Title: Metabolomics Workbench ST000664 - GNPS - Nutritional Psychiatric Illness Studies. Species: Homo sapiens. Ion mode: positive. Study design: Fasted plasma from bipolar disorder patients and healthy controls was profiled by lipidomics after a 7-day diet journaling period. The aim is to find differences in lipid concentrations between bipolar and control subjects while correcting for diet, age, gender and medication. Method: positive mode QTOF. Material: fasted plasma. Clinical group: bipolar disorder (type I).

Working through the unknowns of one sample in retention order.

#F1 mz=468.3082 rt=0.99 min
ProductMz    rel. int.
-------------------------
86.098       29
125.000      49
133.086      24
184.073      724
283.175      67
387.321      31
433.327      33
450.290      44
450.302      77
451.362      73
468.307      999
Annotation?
Ion formula C22H47NO7P+; adduct and structure open. Class: Glycerophospholipids. This scan alone may not settle the call.
Peaks: 125.000 C2H6O4P+; 184.073 C5H15NO4P+; 468.307 C22H47NO7P+ precursor

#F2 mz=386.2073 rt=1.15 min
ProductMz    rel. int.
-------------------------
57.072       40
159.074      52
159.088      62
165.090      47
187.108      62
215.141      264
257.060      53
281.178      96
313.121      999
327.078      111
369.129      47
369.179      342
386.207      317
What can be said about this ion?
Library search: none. Candidate ion formulas, none certain: C21H28N3O4+ (score 0.70, explains 68%). Under C21H28N3O4+: fragment formulas: 369.179 C21H25N2O4+, 313.121 C17H17N2O4+, 187.108 C8H15N2O3+.

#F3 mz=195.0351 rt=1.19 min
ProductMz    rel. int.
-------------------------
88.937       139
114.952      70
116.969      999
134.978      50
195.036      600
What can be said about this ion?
Reads as inorganic or metal-containing ion.

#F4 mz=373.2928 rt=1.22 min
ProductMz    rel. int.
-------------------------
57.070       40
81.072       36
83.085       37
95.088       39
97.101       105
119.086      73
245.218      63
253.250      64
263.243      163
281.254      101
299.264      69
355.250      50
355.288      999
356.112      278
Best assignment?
Tentative composition C21H41O5+. This ion alone may not settle the call.

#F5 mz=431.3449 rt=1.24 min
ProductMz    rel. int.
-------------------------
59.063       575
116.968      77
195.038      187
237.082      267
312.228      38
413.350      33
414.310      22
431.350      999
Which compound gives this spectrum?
Tentative composition C23H47N2O5+. This ion alone may not settle the call.

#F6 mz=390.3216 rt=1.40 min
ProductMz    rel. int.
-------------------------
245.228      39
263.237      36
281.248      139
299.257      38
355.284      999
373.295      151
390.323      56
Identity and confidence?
Likely formula C21H40O5 ([M+NH4]+, ion C21H44NO5+). Class: Glycerolipids.
Peaks: 281.248 C18H33O2+ (loss of C3H11NO3); 355.284 C21H39O4+ (loss of H2O + NH3); 373.295 C21H41O5+ (loss of NH3); 390.323 C21H44NO5+ precursor

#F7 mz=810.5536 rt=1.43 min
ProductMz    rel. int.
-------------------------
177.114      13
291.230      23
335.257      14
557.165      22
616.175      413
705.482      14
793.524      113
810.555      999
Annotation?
Likely formula C41H76O14 ([M+NH4]+, ion C41H80NO14+).

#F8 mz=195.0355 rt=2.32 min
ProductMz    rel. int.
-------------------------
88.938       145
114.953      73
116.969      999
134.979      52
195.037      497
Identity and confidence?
Reads as inorganic or metal-containing ion.
